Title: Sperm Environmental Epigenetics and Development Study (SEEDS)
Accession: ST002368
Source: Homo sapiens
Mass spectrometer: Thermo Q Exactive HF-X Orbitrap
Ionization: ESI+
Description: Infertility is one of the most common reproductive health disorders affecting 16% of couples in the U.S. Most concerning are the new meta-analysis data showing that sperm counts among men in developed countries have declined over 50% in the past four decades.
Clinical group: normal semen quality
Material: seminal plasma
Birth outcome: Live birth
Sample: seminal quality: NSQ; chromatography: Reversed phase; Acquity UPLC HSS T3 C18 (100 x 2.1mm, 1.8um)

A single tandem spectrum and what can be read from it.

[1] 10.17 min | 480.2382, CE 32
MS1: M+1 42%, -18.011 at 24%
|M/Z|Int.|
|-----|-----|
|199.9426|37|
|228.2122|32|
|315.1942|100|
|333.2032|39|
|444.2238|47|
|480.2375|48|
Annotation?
Tentative composition C28H34NO6+.
